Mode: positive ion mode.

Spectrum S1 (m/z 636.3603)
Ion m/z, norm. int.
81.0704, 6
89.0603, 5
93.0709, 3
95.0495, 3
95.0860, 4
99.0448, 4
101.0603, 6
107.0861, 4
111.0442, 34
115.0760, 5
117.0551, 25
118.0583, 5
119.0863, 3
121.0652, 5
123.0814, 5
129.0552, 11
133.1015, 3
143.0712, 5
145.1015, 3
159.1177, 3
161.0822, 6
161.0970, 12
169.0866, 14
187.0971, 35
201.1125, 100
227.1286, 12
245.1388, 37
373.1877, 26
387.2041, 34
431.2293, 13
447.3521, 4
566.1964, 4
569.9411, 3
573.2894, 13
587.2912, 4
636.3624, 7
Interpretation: Fragments with one fitting formula: 169.0866 C9H13O3+, 161.0822 C8H9N4+, 129.0552 C6H9O3+, 121.0652 C8H9O+, 117.0551 C5H9O3+, 111.0442 C6H7O2+, 101.0603 C5H9O2+, 81.0704 C6H9+. No confident formula. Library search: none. Eluted at 9.6 min.

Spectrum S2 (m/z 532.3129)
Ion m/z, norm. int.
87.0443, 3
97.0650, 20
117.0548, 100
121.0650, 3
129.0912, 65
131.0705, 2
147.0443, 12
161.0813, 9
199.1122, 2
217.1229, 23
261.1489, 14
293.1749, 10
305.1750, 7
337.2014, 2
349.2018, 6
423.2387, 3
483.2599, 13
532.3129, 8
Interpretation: Fragments with one fitting formula: 161.0813 C7H13O4+, 129.0912 C7H13O2+, 117.0548 C5H9O3+, 97.0650 C6H9O+. No confident formula. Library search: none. Eluted at 9.6 min.

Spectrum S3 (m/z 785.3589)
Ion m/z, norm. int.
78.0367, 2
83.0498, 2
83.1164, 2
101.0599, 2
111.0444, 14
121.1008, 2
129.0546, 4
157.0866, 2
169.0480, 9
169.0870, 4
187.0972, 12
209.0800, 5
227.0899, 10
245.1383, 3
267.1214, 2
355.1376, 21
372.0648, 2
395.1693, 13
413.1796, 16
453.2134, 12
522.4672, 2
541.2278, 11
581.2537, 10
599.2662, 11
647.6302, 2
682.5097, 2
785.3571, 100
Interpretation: Fragments with one fitting formula: 157.0866 C8H13O3+, 129.0546 C6H9O3+, 111.0444 C6H7O2+, 101.0599 C5H9O2+, 83.0498 C5H7O+. No confident formula. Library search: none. Eluted at 9.7 min.

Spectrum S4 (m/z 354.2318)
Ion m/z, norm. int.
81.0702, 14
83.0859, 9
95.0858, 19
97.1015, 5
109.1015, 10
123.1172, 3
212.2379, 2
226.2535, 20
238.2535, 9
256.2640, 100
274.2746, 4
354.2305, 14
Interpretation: Fragments with one fitting formula: 109.1015 C8H13+, 97.1015 C7H13+, 95.0858 C7H11+, 83.0859 C6H11+, 81.0702 C6H9+. No confident formula. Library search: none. Eluted at 9.7 min.

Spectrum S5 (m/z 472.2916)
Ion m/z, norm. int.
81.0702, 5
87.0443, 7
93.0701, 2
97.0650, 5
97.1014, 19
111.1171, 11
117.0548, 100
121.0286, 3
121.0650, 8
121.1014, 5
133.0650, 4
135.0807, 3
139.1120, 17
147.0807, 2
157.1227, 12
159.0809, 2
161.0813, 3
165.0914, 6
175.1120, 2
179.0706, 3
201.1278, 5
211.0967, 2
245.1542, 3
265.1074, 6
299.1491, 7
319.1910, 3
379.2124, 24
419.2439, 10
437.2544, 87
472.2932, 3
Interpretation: Fragments with one fitting formula: 157.1227 C9H17O2+, 139.1120 C9H15O+, 121.0650 C8H9O+, 117.0548 C5H9O3+, 111.1171 C8H15+, 97.1014 C7H13+, 87.0443 C4H7O2+, 81.0702 C6H9+. No confident formula. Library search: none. Eluted at 9.7 min.

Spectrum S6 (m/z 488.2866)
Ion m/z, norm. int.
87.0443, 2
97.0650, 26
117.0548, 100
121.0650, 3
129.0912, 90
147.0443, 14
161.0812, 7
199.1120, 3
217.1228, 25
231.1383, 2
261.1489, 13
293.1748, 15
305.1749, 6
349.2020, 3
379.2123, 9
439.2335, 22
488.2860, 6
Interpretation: Fragments with one fitting formula: 161.0812 C7H13O4+, 129.0912 C7H13O2+, 117.0548 C5H9O3+, 97.0650 C6H9O+. No confident formula. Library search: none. Eluted at 9.7 min.

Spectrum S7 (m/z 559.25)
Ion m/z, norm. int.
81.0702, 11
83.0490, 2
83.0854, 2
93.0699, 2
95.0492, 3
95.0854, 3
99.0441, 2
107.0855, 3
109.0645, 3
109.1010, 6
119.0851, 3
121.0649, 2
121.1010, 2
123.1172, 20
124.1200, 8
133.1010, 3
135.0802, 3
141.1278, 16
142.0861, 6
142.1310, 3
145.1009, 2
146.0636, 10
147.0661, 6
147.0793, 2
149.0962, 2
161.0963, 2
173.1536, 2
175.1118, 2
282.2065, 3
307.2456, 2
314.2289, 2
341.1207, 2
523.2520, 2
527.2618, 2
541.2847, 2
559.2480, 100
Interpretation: Fragments with one fitting formula: 173.1536 C10H21O2+, 149.0962 C10H13O+, 141.1278 C9H17O+, 133.1010 C10H13+, 123.1172 C9H15+, 121.1010 C9H13+, 121.0649 C8H9O+, 109.1010 C8H13+, 107.0855 C8H11+, 99.0441 C5H7O2+, 95.0854 C7H11+, 95.0492 C6H7O+, 93.0699 C7H9+, 83.0854 C6H11+, 83.0490 C5H7O+, 81.0702 C6H9+. No confident formula. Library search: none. Eluted at 9.7 min.

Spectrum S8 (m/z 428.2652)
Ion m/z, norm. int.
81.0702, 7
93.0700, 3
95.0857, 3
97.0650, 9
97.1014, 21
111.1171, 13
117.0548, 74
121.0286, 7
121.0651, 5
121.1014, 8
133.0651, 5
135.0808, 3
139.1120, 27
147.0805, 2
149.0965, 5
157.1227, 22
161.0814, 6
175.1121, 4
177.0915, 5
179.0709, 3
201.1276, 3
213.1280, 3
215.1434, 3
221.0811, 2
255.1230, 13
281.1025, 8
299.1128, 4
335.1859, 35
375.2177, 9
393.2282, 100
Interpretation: Fragments with one fitting formula: 161.0814 C7H13O4+, 157.1227 C9H17O2+, 149.0965 C10H13O+, 139.1120 C9H15O+, 121.1014 C9H13+, 117.0548 C5H9O3+, 111.1171 C8H15+, 97.1014 C7H13+, 97.0650 C6H9O+, 81.0702 C6H9+. No confident formula. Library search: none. Eluted at 9.7 min.

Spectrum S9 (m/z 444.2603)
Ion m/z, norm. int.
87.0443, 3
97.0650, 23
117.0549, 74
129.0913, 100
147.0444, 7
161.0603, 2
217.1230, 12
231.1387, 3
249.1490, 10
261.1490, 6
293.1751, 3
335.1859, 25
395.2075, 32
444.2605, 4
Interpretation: Fragments with one fitting formula: 129.0913 C7H13O2+, 117.0549 C5H9O3+, 97.0650 C6H9O+. No confident formula. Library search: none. Eluted at 9.7 min.

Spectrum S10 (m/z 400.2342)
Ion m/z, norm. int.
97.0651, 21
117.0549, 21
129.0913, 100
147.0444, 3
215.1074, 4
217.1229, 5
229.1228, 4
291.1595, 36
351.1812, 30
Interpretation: Fragments with one fitting formula: 129.0913 C7H13O2+, 117.0549 C5H9O3+, 97.0651 C6H9O+. No confident formula. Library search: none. Eluted at 9.7 min.

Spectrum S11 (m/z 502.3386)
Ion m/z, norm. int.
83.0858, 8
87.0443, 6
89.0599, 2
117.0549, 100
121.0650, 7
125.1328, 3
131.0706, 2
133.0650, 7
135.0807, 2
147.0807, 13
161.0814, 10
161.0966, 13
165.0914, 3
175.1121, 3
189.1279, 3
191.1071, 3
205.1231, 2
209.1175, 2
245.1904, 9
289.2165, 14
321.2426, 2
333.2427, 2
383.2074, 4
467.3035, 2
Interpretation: Fragments with one fitting formula: 161.0814 C7H13O4+, 121.0650 C8H9O+, 117.0549 C5H9O3+, 87.0443 C4H7O2+, 83.0858 C6H11+. No confident formula. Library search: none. Eluted at 9.8 min.

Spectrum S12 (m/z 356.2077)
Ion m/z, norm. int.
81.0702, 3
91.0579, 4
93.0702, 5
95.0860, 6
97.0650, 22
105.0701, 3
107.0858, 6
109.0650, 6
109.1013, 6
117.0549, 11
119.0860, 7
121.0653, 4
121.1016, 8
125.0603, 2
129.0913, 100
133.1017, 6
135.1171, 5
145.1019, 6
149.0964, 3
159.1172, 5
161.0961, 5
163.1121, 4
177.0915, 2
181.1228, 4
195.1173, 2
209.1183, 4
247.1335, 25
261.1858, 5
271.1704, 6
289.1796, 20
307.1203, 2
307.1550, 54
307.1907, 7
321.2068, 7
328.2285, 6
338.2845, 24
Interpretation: Fragments with one fitting formula: 145.1019 C11H13+, 133.1017 C10H13+, 129.0913 C7H13O2+, 121.1016 C9H13+, 119.0860 C9H11+, 117.0549 C5H9O3+, 109.1013 C8H13+, 109.0650 C7H9O+, 107.0858 C8H11+, 97.0650 C6H9O+, 95.0860 C7H11+. No confident formula. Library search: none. Eluted at 9.8 min.

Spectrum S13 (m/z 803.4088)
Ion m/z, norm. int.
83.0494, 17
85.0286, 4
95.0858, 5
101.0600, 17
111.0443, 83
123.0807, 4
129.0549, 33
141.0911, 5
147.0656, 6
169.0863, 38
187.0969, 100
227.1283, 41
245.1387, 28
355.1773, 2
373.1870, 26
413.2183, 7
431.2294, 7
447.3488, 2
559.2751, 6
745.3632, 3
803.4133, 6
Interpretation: Fragments with one fitting formula: 147.0656 C6H11O4+, 141.0911 C8H13O2+, 129.0549 C6H9O3+, 111.0443 C6H7O2+, 101.0600 C5H9O2+, 83.0494 C5H7O+. No confident formula. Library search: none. Eluted at 9.8 min.

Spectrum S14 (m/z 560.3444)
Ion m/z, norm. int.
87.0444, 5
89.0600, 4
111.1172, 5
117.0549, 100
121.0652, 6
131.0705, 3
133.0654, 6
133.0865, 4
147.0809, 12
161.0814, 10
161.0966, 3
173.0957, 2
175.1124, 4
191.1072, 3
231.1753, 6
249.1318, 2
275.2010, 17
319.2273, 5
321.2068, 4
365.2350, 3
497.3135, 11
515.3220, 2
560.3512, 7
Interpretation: Fragments with one fitting formula: 161.0814 C7H13O4+, 121.0652 C8H9O+, 117.0549 C5H9O3+. No confident formula. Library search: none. Eluted at 9.8 min.

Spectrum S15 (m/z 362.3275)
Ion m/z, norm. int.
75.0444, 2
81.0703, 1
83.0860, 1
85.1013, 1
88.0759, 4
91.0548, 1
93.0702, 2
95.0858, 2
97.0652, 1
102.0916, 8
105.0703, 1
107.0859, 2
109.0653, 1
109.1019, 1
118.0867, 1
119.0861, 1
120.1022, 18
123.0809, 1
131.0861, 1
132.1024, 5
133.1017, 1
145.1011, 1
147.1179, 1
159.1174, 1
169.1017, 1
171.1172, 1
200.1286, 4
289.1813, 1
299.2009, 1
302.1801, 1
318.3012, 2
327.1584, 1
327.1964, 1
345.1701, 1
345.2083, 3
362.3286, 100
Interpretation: Fragments with one fitting formula: 133.1017 C10H13+, 132.1024 C6H14NO2+, 123.0809 C8H11O+, 120.1022 C5H14NO2+, 119.0861 C9H11+, 118.0867 C5H12NO2+, 109.1019 C8H13+, 109.0653 C7H9O+, 107.0859 C8H11+, 105.0703 C8H9+, 102.0916 C5H12NO+, 95.0858 C7H11+, 93.0702 C7H9+, 88.0759 C4H10NO+, 85.1013 C6H13+, 81.0703 C6H9+, 75.0444 C3H7O2+. No confident formula. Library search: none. Eluted at 9.8 min.

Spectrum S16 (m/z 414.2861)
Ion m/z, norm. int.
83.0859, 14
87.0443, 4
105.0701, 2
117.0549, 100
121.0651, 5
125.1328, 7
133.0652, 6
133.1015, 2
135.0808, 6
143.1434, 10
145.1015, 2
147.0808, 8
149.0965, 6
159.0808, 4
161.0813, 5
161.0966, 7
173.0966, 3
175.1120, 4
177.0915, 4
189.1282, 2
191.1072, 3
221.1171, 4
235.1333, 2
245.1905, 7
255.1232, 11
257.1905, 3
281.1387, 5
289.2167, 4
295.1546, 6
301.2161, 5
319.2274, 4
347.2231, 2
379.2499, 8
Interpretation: Fragments with one fitting formula: 161.0813 C7H13O4+, 149.0965 C10H13O+, 143.1434 C9H19O+, 135.0808 C9H11O+, 125.1328 C9H17+, 121.0651 C8H9O+, 117.0549 C5H9O3+, 83.0859 C6H11+. No confident formula. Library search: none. Eluted at 9.8 min.

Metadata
Source given for the study: environmental samples
Instrument: Q Exactive
Run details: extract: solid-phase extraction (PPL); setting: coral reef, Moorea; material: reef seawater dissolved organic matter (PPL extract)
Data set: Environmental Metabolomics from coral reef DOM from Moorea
